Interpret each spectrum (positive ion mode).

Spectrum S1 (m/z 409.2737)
{"MZ": [55.055, 67.055, 69.071, 79.055, 81.070, 91.055, 93.070, 95.050, 95.086, 105.070, 107.086, 109.065, 109.102, 117.070, 119.086, 121.065, 121.102, 123.081, 131.086, 133.101, 135.081, 142.078, 143.086, 145.101, 147.080, 147.117, 151.076, 157.101, 159.117, 165.091, 171.117, 175.112, 183.117, 203.143, 221.154, 409.272], "int": [19, 29, 12, 26, 40, 35, 56, 52, 38, 100, 37, 14, 23, 17, 54, 23, 18, 15, 31, 27, 13, 15, 14, 38, 15, 30, 16, 26, 23, 31, 16, 26, 14, 20, 78, 59], "annotation": ["C4H7+", "C5H7+", "C5H9+", "C6H7+", "C6H9+", "C7H7+", "C7H9+", "C6H7O+", "C7H11+", "C8H9+", "C8H11+", "C7H9O+", "C8H13+", "C9H9+", "C9H11+", "C8H9O+", "C9H13+", "C8H11O+", "C10H11+", "C10H13+", "C9H11O+", "C11H10+•", "C11H11+", "C11H13+", "C10H11O+", "C11H15+", "C9H11O2+", "C12H13+", "C12H15+", "C10H13O2+", "C13H15+", "C12H15O+", "C14H15+", "C14H19O+", "C14H21O2+", "C27H37O3+ (precursor)"]}
C27H37O3+; most likely C27H36O3 as [M+H]+. No structure assigned. (p = 0.80). Energy setting: 27.5.
Structure candidates for C27H36O3 [M+H]+, most likely first: Apo-10'-violaxanthal, CC(C=CC=O)=CC=CC=C(C)C=CC=C(C)C=CC12OC1(C)CC(O)CC2(C)C, p=0.23 | CC(C=CC=O)=CC=CC=C(C)C=CC=C(C)C1C=C2C(C)(C)CC(O)CC2(C)O1 (in silico), p=0.05 | CC(=O)CCCC(C)(C)C(=O)C=CC(C)=CC=CC(C)=CC=CC=C(C)C=CC=O, p=0.03 | something else, p=0.69

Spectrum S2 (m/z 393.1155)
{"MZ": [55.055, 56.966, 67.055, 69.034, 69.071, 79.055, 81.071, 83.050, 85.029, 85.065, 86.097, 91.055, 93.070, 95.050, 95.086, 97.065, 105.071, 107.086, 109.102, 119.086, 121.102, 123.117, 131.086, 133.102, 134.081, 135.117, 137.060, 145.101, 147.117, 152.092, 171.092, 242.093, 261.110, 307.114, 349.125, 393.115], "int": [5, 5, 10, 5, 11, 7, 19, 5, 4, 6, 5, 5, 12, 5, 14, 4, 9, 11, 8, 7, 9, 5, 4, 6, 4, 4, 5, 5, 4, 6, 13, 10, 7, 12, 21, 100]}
Tentative formulas, best first: C15H17N6O7+ (100% of fragment height); C14H21N2O11+ (91% of fragment height). Top candidate: [M+H]+ of C15H16N6O7. Under C15H17N6O7+: main product ions: 349.125 C14H17N6O5+, 261.110 C11H13N6O2+, 242.093 C13H12N3O2+, 171.092 C11H11N2+, 147.117 C11H15+, 145.101 C11H13+, 137.060 C8H9O2+, 134.081 C5H12NO3+, 133.102 C10H13+, 131.086 C10H11+, 121.102 C9H13+, 119.086 C9H11+, 109.102 C8H13+, 107.086 C8H11+, 105.071 C8H9+, 97.065 C6H9O+, 95.086 C7H11+, 95.050 C6H7O+, 93.070 C7H9+, 91.055 C7H7+, 86.097 C5H12N+, 85.065 C5H9O+, 85.029 C4H5O2+, 83.050 C5H7O+, 81.071 C6H9+, 79.055 C6H7+, 69.071 C5H9+, 69.034 C4H5O+, 67.055 C5H7+, 55.055 C4H7+. Energy setting: 27.5.

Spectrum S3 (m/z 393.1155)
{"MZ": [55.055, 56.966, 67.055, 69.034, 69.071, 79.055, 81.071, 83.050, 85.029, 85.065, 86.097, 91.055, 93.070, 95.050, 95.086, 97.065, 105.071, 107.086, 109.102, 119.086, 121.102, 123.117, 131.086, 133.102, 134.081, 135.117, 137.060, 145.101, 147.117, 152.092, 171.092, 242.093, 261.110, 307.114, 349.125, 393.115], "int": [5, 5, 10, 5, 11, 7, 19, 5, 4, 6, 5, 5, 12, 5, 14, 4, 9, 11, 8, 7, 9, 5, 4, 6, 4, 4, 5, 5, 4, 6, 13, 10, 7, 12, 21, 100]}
Tentative formulas, best first: C15H17N6O7+ (100% of fragment height); C14H21N2O11+ (91% of fragment height). Top candidate: [M+H]+ of C15H16N6O7. Under C15H17N6O7+: peaks explained: 349.125 C14H17N6O5+, 261.110 C11H13N6O2+, 242.093 C13H12N3O2+, 171.092 C11H11N2+, 147.117 C11H15+, 145.101 C11H13+, 137.060 C8H9O2+, 134.081 C5H12NO3+, 133.102 C10H13+, 131.086 C10H11+, 121.102 C9H13+, 119.086 C9H11+, 109.102 C8H13+, 107.086 C8H11+, 105.071 C8H9+, 97.065 C6H9O+, 95.086 C7H11+, 95.050 C6H7O+, 93.070 C7H9+, 91.055 C7H7+, 86.097 C5H12N+, 85.065 C5H9O+, 85.029 C4H5O2+, 83.050 C5H7O+, 81.071 C6H9+, 79.055 C6H7+, 69.071 C5H9+, 69.034 C4H5O+, 67.055 C5H7+, 55.055 C4H7+. Energy setting: 27.5.

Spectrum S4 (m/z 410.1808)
{"MZ": [55.055, 67.055, 69.034, 70.015, 81.070, 85.029, 95.050, 97.029, 109.065, 123.044, 124.048, 124.076, 126.091, 213.149, 248.128, 249.131, 410.186], "int": [1, 1, 1, 2, 1, 4, 1, 1, 1, 100, 2, 1, 37, 3, 86, 3, 4], "annotation": ["", "", "", "", "", "", "", "", "", "C7H7O2+", "", "", "C7H12NO+", "", "C14H18NO3+", "", "C20H28NO8+ (precursor)"]}
C20H28NO8+; most likely C20H27NO8 as [M+H]+. No structure assigned. (p = 0.85). Energy setting: 27.5.

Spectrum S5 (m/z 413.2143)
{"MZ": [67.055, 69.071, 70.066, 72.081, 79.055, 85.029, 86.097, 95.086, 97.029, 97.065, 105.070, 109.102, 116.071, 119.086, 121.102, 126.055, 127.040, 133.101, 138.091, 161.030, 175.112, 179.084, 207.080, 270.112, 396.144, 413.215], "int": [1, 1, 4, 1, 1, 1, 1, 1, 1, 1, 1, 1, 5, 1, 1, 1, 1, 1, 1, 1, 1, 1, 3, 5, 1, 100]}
Fragments with one fitting formula: 133.101 C10H13+, 127.040 C6H7O3+, 126.055 C6H8NO2+, 121.102 C9H13+, 119.086 C9H11+, 116.071 C5H10NO2+, 109.102 C8H13+, 105.070 C8H9+, 97.065 C6H9O+, 97.029 C5H5O2+, 95.086 C7H11+, 86.097 C5H12N+, 85.029 C4H5O2+, 79.055 C6H7+, 72.081 C4H10N+, 70.066 C4H8N+, 67.055 C5H7+. Commonly read as 86.097 (leucine or isoleucine immonium), 70.066 (proline immonium), though other structures fit. Energy setting: 27.5.

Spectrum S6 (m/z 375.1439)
{"MZ": [55.019, 73.029, 81.071, 93.070, 105.070, 107.086, 109.102, 137.060, 149.060, 161.060, 165.070, 181.064, 191.070, 208.052, 210.068, 211.076, 221.060, 222.068, 225.091, 233.081, 236.047, 240.078, 251.071, 253.086, 270.089, 273.112, 279.065, 285.112, 299.091, 311.092, 315.086, 325.107, 339.123, 345.133, 357.133, 375.143], "int": [18, 99, 18, 10, 10, 10, 11, 99, 22, 60, 14, 13, 11, 10, 18, 12, 14, 12, 18, 10, 10, 13, 12, 94, 40, 50, 10, 72, 22, 42, 27, 32, 15, 36, 100, 72], "annotation": ["C3H3O+", "C3H5O2+", "C6H9+", "C7H9+", "C8H9+", "C8H11+", "C8H13+", "C8H9O2+", "C9H9O2+", "C10H9O2+", "C13H9+", "C13H9O+", "C11H11O3+", "C14H8O2+•", "C14H10O2+•", "C14H11O2+", "", "C15H10O2+•", "C15H13O2+", "C13H13O4+", "", "C15H12O3+•", "", "C16H13O3+", "C16H14O4+•", "C16H17O4+", "C17H11O4+", "C17H17O4+", "C17H15O5+", "C18H15O5+", "C17H15O6+", "C19H17O5+", "C20H19O5+", "C19H21O6+", "C20H21O6+", "C20H23O7+ (precursor)"]}
Tentatively COc1cc(C2Oc3c(OC)cc(C(=O)CCO)cc3C2CO)ccc1O or a related isomer (C20H22O7, [M+H]+). (p = 0.50). Energy setting: 27.5.
Structure candidates for C20H22O7 [M+H]+, most likely first: COc1cc(C2Oc3c(OC)cc(C(=O)CCO)cc3C2CO)ccc1O, p=0.36 | something else, p=0.64

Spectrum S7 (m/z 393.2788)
{"MZ": [55.055, 67.055, 69.071, 79.055, 81.071, 91.055, 93.070, 95.050, 95.086, 105.070, 107.086, 109.065, 109.102, 117.070, 119.086, 121.065, 121.101, 131.086, 133.101, 135.117, 142.078, 143.086, 145.101, 147.117, 155.011, 157.101, 159.117, 161.096, 169.102, 171.117, 173.133, 175.148, 183.117, 185.133, 209.133, 393.280], "int": [22, 32, 26, 39, 71, 50, 84, 63, 65, 100, 55, 17, 32, 21, 96, 21, 47, 46, 62, 22, 25, 41, 74, 24, 29, 65, 46, 21, 22, 25, 24, 22, 18, 18, 21, 17], "annotation": ["C4H7+", "C5H7+", "C5H9+", "C6H7+", "C6H9+", "C7H7+", "C7H9+", "C6H7O+", "C7H11+", "C8H9+", "C8H11+", "C7H9O+", "C8H13+", "C9H9+", "C9H11+", "C8H9O+", "C9H13+", "C10H11+", "C10H13+", "C10H15+", "C11H10+•", "C11H11+", "C11H13+", "C11H15+", "", "C12H13+", "C12H15+", "C11H13O+", "C13H13+", "C13H15+", "C13H17+", "C13H19+", "C14H15+", "C14H17+", "C16H17+", "C27H37O2+ (precursor)"]}
C27H37O2+; most likely C27H36O2 as [M+H]+. No structure assigned. Likely class: Prenol lipids. (p = 0.74). Energy setting: 27.5.
Structure candidates for C27H36O2 [M+H]+, most likely first: 3-hydroxy-10'-apo-alpha-carotenal, CC(C=CC=O)=CC=CC=C(C)C=CC=C(C)C=CC1C(C)=CC(O)CC1(C)C, p=0.37 | something else, p=0.63

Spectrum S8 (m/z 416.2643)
{"MZ": [55.055, 58.066, 67.055, 69.034, 69.071, 70.066, 79.055, 81.071, 83.086, 93.070, 95.086, 98.097, 107.049, 109.101, 117.070, 123.044, 145.065, 167.070, 173.060, 181.050, 191.070, 205.087, 233.081, 235.097, 250.253, 266.248, 268.263, 271.060, 284.258, 294.243, 312.253, 318.192, 330.265, 372.275, 387.144, 416.264], "int": [7, 3, 12, 3, 7, 21, 5, 14, 4, 3, 15, 4, 5, 7, 4, 4, 6, 67, 9, 34, 7, 3, 5, 3, 54, 53, 50, 6, 41, 8, 9, 3, 5, 12, 8, 100], "annotation": ["C4H7+", "", "C5H7+", "C4H5O+", "C5H9+", "C4H8N+", "C6H7+", "C6H9+", "C6H11+", "C7H9+", "C7H11+", "C6H12N+", "C7H7O+", "C8H13+", "C9H9+", "C7H7O2+", "C10H9O+", "C9H11O3+", "C11H9O2+", "C9H9O4+", "C11H11O3+", "C12H13O3+", "", "", "C17H32N+", "C17H32NO+", "C17H34NO+", "", "C17H34NO2+", "C18H32NO2+", "", "C15H28NO6+", "C18H36NO4+", "C20H38NO5+", "", "C21H38NO7+ (precursor)"]}
Ion formula probably C21H38NO7+. This spectrum alone may not be enough to confirm it. (p = 0.68). Energy setting: 27.5.

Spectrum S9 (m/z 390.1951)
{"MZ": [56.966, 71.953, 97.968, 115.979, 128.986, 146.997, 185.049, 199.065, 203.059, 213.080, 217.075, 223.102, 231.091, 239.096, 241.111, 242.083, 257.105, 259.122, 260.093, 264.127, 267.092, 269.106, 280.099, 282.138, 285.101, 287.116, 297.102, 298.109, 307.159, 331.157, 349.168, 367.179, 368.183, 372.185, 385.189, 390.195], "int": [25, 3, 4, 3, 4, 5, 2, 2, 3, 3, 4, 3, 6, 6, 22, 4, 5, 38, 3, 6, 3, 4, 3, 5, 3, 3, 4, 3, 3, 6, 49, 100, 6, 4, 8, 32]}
Likely metal adduct ion. (p = 0.61). Energy setting: 27.5.

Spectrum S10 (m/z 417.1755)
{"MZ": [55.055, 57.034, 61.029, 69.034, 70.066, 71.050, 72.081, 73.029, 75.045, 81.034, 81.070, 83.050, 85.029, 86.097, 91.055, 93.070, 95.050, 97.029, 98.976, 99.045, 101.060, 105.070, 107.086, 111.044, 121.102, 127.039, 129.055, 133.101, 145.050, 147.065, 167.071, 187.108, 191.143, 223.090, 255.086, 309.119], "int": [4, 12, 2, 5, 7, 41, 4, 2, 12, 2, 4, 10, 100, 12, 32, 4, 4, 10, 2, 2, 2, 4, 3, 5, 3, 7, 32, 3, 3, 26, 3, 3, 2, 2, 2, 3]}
Fragments with one fitting formula: 129.055 C6H9O3+, 127.039 C6H7O3+, 97.029 C5H5O2+, 91.055 C7H7+, 86.097 C5H12N+, 85.029 C4H5O2+, 83.050 C5H7O+, 75.045 C3H7O2+, 71.050 C4H7O+, 70.066 C4H8N+. Commonly read as 91.055 (benzyl or tropylium), though other structures fit. Energy setting: 27.5.

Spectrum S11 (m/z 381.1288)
{"MZ": [56.966, 70.066, 72.081, 85.029, 86.097, 93.070, 95.086, 98.976, 105.070, 116.986, 134.997, 177.007, 211.086, 215.082, 233.093, 239.081, 243.077, 257.093, 261.087, 267.077, 285.087, 289.082, 295.071, 303.098, 303.134, 313.082, 321.108, 321.145, 331.093, 331.128, 332.095, 339.119, 349.102, 349.139, 363.120, 381.129], "int": [15, 10, 6, 6, 5, 5, 6, 20, 5, 15, 12, 10, 7, 15, 5, 23, 21, 13, 11, 87, 70, 13, 11, 13, 9, 54, 10, 21, 100, 9, 7, 14, 5, 23, 19, 32], "annotation": ["", "C4H8N+", "C4H10N+", "C4H5O2+", "C5H12N+", "C7H9+", "C7H11+", "", "C8H9+", "", "", "", "", "C12H11N2O2+", "C12H13N2O3+", "C14H11N2O2+", "C13H11N2O3+", "C14H13N2O3+", "C13H13N2O4+", "C15H11N2O3+", "C15H13N2O4+", "C14H13N2O5+", "C16H11N2O4+", "C15H15N2O5+", "C16H19N2O4+", "C16H13N2O5+", "C15H17N2O6+", "", "C16H15N2O6+", "", "", "C15H19N2O7+", "", "", "C17H19N2O7+", "C17H21N2O8+ (precursor)"]}
C17H21N2O8+; most likely C17H20N2O8 as [M+H]+. No structure assigned. (p = 0.85). Energy setting: 27.5.

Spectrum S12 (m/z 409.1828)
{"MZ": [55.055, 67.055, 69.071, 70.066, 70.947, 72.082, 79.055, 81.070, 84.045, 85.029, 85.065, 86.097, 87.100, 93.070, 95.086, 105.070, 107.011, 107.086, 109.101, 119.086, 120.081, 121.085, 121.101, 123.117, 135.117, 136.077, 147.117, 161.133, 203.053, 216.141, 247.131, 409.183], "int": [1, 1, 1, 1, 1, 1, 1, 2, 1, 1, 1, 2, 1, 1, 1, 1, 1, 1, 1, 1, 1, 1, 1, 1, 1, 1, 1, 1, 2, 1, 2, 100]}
Losses from the precursor: C6H10O5 to 247.131. Fragments with one fitting formula: 161.133 C12H17+, 147.117 C11H15+, 136.077 C8H10NO+, 135.117 C10H15+, 123.117 C9H15+, 121.101 C9H13+, 120.081 C8H10N+, 119.086 C9H11+, 109.101 C8H13+, 107.086 C8H11+, 105.070 C8H9+, 95.086 C7H11+, 93.070 C7H9+, 86.097 C5H12N+, 85.065 C5H9O+, 85.029 C4H5O2+, 84.045 C4H6NO+, 81.070 C6H9+, 79.055 C6H7+, 72.082 C4H10N+, 70.066 C4H8N+, 69.071 C5H9+, 67.055 C5H7+, 55.055 C4H7+. Commonly read as 136.077 (tyrosine immonium), 120.081 (phenylalanine immonium), 86.097 (leucine or isoleucine immonium), though other structures fit. Energy setting: 27.5.

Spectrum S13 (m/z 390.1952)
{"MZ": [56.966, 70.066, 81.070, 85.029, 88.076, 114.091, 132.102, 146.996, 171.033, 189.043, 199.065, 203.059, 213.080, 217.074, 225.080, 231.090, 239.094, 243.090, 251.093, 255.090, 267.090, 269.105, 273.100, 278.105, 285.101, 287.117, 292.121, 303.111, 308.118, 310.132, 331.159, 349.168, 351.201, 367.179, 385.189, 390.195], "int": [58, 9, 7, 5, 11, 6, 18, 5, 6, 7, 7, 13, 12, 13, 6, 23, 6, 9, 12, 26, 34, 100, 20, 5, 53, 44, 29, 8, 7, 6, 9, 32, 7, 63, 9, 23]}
Likely metal adduct ion. (p = 0.69). Energy setting: 27.5.

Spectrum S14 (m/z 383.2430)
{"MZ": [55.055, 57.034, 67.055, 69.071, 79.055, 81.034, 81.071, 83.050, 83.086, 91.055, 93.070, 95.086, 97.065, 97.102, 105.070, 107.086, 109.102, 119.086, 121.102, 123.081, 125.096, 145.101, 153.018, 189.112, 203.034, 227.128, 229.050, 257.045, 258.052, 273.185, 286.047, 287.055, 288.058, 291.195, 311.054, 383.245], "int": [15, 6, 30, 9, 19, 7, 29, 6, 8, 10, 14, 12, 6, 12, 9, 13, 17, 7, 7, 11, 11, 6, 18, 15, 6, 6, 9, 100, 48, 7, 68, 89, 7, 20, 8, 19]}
Ion formula probably C21H35O6+. Energy setting: 27.5.

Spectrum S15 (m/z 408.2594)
{"MZ": [55.055, 58.996, 67.055, 69.071, 76.022, 81.071, 83.086, 84.045, 85.029, 86.991, 93.071, 95.086, 105.070, 107.086, 109.065, 109.102, 116.017, 119.086, 121.101, 123.081, 123.117, 133.101, 135.117, 137.096, 144.011, 149.133, 159.084, 162.022, 165.164, 175.148, 193.159, 211.170, 261.107, 262.111, 279.137, 333.148], "int": [40, 17, 10, 13, 8, 19, 48, 30, 8, 12, 10, 21, 11, 24, 8, 44, 61, 30, 58, 9, 13, 27, 23, 9, 31, 28, 38, 100, 9, 57, 59, 11, 9, 59, 33, 12], "annotation": ["C4H7+", "", "C5H7+", "C5H9+", "", "C6H9+", "C6H11+", "", "C4H5O2+", "", "C7H9+", "C7H11+", "C8H9+", "C8H11+", "C7H9O+", "C8H13+", "", "C9H11+", "C9H13+", "C8H11O+", "C9H15+", "C10H13+", "C10H15+", "C9H13O+", "", "C11H17+", "", "", "C12H21+", "C13H19+", "C13H21O+", "C13H23O2+", "", "", "", ""]}
The ion is C19H38NO8+. (p = 0.97). Energy setting: 27.5.

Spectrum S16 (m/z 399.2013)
{"MZ": [69.034, 70.066, 81.034, 81.071, 85.029, 85.065, 86.097, 91.055, 93.070, 95.050, 97.029, 99.044, 105.070, 107.086, 109.065, 117.070, 119.086, 121.065, 121.102, 127.039, 131.086, 133.101, 135.080, 137.060, 144.093, 151.076, 159.117, 161.096, 163.075, 173.132, 177.128, 181.086, 219.138, 237.148, 238.152, 399.201], "int": [14, 3, 6, 6, 26, 3, 6, 4, 7, 3, 9, 3, 7, 4, 6, 4, 8, 4, 4, 7, 8, 7, 8, 4, 5, 5, 23, 5, 9, 3, 8, 10, 18, 100, 4, 56], "annotation": ["C4H5O+", "", "C5H5O+", "C6H9+", "C4H5O2+", "", "", "C7H7+", "C7H9+", "", "C5H5O2+", "", "C8H9+", "C8H11+", "C7H9O+", "", "C9H11+", "", "C9H13+", "C6H7O3+", "C10H11+", "C10H13+", "C9H11O+", "C8H9O2+", "", "C9H11O2+", "C12H15+", "C11H13O+", "C10H11O2+", "", "C12H17O+", "C10H13O3+", "C14H19O2+", "C14H21O3+", "", "C20H31O8+ (precursor)"]}
C20H31O8+; most likely C20H30O8 as [M+H]+. No structure assigned. (p = 0.82). Energy setting: 27.5.

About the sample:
Study organism: Causonis japonica
Instrument: Q Exactive
Title: Reference metabolome of Causonis japonica, several tissues, redundant spectra removed
